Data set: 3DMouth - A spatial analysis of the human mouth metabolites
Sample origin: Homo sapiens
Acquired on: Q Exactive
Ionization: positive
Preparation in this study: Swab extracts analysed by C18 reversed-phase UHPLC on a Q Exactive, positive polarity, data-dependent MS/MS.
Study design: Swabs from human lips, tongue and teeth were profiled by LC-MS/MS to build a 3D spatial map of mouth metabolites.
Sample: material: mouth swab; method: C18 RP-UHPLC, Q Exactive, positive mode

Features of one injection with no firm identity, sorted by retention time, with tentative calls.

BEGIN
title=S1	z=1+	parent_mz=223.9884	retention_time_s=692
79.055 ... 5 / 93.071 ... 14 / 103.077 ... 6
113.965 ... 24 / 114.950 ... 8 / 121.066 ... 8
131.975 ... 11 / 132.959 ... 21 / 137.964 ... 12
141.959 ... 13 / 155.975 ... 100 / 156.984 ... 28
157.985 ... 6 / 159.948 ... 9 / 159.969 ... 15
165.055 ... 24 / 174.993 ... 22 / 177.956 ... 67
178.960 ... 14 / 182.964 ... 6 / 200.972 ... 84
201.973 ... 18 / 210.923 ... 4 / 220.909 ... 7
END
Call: Likely inorganic or metal-containing ion.

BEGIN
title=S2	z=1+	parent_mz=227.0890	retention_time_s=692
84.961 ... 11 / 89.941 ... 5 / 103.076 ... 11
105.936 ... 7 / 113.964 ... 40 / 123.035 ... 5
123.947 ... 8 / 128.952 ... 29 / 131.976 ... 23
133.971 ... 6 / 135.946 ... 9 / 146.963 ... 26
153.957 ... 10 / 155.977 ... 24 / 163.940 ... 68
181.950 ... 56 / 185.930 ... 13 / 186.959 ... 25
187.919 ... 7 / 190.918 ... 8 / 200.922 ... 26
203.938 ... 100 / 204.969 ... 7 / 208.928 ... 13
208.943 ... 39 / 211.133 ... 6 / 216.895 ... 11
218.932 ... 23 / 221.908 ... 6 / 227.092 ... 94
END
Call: Likely inorganic or metal-containing ion. This scan alone may not settle the call.

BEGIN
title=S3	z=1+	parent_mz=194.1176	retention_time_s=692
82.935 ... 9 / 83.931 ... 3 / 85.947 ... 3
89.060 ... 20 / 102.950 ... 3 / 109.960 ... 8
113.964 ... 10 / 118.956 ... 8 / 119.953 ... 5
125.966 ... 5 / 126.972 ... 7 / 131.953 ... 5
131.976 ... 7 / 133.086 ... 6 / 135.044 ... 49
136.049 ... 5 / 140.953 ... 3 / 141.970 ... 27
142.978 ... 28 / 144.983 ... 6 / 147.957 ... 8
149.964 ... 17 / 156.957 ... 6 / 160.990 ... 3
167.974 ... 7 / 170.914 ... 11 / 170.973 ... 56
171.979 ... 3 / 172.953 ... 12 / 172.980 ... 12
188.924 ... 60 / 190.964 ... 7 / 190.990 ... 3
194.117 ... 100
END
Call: Composition C11H16NO2+; not identified further. Much of the strong signal is not assigned to this ion.

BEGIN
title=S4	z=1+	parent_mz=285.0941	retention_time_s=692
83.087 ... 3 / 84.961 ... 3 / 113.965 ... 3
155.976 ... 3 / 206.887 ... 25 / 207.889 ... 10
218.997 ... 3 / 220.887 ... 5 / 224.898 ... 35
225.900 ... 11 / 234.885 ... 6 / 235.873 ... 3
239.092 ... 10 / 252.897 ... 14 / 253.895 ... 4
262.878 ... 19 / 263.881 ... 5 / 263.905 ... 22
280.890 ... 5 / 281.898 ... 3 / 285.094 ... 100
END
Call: Composition C11H18NaO7+; not identified further. This ion alone may not settle the call. Much of the strong signal is not assigned to this ion.

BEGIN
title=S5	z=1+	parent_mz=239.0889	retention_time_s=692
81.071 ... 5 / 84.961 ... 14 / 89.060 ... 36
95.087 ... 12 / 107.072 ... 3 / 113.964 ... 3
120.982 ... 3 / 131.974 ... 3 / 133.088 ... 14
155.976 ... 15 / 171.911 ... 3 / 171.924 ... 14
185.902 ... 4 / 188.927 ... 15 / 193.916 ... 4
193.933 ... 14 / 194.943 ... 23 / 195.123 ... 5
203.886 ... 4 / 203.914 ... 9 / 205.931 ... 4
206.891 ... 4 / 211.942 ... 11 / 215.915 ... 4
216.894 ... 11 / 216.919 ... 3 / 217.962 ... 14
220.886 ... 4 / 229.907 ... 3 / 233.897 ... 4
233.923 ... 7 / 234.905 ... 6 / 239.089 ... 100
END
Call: Likely inorganic or metal-containing ion. This scan alone may not settle the call.

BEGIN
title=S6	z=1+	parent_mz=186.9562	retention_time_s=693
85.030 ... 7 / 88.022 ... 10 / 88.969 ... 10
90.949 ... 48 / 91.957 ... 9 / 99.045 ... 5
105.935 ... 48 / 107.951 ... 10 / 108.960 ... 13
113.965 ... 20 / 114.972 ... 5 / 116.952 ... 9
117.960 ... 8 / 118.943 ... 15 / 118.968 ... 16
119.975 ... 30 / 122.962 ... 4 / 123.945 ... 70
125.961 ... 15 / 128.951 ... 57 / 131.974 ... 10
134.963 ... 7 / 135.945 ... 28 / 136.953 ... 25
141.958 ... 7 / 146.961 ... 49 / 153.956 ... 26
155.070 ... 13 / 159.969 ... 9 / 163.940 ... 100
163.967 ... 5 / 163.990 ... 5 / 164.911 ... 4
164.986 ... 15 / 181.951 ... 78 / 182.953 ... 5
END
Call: Likely inorganic or metal-containing ion.

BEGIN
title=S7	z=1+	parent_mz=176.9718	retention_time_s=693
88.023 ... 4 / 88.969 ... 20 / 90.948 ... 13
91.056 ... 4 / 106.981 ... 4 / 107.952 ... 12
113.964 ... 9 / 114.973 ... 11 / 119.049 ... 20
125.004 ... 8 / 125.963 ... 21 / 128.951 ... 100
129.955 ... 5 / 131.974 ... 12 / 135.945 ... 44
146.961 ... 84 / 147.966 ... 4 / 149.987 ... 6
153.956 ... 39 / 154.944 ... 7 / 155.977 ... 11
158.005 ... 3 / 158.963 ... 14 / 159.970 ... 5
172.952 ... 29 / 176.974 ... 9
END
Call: Likely inorganic or metal-containing ion.

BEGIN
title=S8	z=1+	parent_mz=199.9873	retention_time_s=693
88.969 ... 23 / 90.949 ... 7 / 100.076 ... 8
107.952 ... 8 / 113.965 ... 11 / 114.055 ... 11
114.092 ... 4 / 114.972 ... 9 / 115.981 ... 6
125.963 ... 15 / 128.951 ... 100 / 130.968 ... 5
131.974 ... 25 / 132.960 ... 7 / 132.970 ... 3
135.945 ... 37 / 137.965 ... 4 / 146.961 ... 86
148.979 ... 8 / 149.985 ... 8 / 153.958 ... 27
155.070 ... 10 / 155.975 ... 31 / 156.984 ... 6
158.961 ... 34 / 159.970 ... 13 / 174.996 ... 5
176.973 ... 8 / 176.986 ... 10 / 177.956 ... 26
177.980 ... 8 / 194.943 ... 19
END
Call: Likely inorganic or metal-containing ion.

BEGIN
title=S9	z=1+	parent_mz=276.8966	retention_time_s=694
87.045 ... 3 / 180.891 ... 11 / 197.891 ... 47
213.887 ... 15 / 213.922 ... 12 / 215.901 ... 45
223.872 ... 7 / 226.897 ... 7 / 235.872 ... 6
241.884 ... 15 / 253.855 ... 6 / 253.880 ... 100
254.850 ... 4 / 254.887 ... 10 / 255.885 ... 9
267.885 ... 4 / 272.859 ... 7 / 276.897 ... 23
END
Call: Likely inorganic or metal-containing ion.

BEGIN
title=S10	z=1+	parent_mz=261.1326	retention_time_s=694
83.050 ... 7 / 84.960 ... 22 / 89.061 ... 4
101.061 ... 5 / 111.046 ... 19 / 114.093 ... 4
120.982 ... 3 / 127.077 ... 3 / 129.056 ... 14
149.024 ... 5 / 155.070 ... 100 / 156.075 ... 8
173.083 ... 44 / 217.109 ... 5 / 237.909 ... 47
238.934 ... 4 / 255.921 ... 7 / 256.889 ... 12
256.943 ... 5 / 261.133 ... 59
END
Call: Reads as magnesium adduct ion (MgC12H19N3O2+).

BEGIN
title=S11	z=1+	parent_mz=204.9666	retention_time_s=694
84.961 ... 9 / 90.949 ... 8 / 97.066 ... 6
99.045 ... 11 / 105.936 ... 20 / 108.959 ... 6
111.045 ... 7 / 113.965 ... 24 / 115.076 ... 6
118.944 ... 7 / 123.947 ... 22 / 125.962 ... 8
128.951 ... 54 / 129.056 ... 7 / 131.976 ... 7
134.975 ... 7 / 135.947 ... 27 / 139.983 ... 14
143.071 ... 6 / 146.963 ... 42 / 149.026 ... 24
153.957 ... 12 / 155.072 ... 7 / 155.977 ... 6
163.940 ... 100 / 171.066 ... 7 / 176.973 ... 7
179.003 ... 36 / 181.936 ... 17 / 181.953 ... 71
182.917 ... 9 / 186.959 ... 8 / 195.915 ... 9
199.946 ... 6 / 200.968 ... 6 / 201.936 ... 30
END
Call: Likely inorganic or metal-containing ion.

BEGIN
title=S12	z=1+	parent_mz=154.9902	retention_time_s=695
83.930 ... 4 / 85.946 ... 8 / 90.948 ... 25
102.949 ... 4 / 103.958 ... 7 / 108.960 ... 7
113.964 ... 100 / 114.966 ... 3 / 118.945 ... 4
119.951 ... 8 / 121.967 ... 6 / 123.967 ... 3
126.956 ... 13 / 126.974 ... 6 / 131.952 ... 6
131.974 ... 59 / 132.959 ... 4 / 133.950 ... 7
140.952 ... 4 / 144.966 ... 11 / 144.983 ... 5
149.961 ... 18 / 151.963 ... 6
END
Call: Likely inorganic or metal-containing ion.

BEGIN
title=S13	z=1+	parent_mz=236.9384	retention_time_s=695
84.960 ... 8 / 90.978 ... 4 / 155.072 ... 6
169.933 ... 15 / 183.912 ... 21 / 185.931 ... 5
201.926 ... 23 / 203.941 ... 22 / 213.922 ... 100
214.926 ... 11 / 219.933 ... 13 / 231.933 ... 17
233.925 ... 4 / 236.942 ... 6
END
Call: Likely inorganic or metal-containing ion.

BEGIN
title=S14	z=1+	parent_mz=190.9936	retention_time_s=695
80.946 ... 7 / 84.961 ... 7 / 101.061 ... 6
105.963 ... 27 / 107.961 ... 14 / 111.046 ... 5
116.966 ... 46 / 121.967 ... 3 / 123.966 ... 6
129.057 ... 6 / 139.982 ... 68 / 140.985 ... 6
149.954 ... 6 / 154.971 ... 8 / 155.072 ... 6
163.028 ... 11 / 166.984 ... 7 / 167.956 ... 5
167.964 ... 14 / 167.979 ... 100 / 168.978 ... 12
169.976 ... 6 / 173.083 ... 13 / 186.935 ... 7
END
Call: Likely inorganic or metal-containing ion.

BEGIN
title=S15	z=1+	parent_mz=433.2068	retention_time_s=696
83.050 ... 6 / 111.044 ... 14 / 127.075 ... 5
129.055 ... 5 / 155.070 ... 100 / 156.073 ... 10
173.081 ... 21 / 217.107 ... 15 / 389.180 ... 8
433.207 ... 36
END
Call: Tentatively 1,4,7,14,17,20-hexaoxacyclohexacosane-8,13,21,26-tetrone, O=C1CCCCC(=O)OCCOCCOC(=O)CCCCC(=O)OCCOCCO1 (C20H32O10, [M+H]+). Likely class: Carboxylic acids and derivatives.
Assigned peaks: 83.050 C5H7O+; 111.044 C6H7O2+; 127.075 C7H11O2+; 129.055 C6H9O3+; 173.081 C8H13O4+; 217.107 C10H17O5+; 389.180 C18H29O9+ (loss of C2H4O); 433.207 C20H33O10+ precursor
Ranked candidates for C20H32O10 [M+H]+: 1,4,7,14,17,20-hexaoxacyclohexacosane-8,13,21,26-tetrone, O=C1CCCCC(=O)OCCOCCOC(=O)CCCCC(=O)OCCOCCO1, p=0.67; something else, p=0.33
